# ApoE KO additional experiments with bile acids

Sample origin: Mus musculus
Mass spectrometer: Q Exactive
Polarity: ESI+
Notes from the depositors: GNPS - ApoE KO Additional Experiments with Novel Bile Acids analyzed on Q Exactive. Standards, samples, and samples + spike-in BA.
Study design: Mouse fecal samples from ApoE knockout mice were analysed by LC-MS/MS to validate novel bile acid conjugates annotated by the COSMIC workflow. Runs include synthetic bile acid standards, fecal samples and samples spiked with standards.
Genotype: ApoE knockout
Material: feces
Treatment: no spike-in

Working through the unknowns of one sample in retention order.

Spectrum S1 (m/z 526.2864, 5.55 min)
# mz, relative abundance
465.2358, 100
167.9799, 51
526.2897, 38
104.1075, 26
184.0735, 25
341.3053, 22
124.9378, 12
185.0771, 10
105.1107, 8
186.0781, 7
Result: Small ions: 104.1075 C5H14NO+. Possible markers: 104.1075 (choline).

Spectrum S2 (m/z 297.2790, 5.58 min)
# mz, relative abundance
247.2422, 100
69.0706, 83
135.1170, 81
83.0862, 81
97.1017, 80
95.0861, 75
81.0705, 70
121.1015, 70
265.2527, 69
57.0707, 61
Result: A weak lead: FA 18:1 methyl ester, C19H36O2, [M+H]+. Confidence 0.65.
Peak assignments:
- m/z 57.0707 C4H9+
- m/z 69.0706 C5H9+
- m/z 81.0705 C6H9+
- m/z 83.0862 C6H11+
- m/z 95.0861 C7H11+
- m/z 97.1017 C7H13+
- m/z 121.1015 C9H13+
- m/z 135.1170 C10H15+
- m/z 247.2422 C18H31+
- m/z 265.2527 C18H33O+

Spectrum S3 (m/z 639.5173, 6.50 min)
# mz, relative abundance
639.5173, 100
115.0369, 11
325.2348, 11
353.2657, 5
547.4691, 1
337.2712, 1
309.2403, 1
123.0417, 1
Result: Formula candidates: C36H72NaO7+ 0.11.

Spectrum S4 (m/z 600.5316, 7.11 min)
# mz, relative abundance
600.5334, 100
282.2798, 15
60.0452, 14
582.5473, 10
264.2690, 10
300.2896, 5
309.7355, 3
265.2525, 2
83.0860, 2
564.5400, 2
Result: Small ions: 83.0860 C6H11+.

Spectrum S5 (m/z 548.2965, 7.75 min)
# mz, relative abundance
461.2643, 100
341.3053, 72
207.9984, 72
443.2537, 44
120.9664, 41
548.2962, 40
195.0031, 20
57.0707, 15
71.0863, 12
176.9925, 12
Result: A weak lead: LPS 18:0, C24H48NO9P, [M+Na]+. Confidence 0.66.
Peak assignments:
- m/z 57.0707 C4H9+
- m/z 71.0863 C5H11+
- m/z 176.9925 C3H7NaO5P+
- m/z 195.0031 C3H9NaO6P+
- m/z 207.9984 C3H8NNaO6P+
- m/z 341.3053 C21H41O3+
- m/z 443.2537 C21H41NaO6P+
- m/z 461.2643 C21H43NaO7P+
- m/z 548.2962 precursor

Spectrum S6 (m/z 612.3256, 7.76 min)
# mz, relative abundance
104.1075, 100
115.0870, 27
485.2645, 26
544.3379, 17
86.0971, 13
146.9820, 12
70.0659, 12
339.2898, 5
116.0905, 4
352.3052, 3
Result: Small ions: 115.0870 C5H11N2O+, 104.1075 C5H14NO+, 86.0971 C5H12N+. Possible markers: 104.1075 (choline).

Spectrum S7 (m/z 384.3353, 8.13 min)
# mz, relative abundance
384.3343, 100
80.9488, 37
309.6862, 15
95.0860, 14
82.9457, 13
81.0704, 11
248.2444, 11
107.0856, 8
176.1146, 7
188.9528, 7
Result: Small ions: 107.0856 C8H11+, 95.0860 C7H11+, 81.0704 C6H9+.

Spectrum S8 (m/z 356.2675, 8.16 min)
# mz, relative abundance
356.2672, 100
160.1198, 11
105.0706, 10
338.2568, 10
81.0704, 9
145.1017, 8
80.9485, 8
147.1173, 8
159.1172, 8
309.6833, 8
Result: Tentative composition C24H35O2+. What was isolated is the M+1 isotope of that ion.
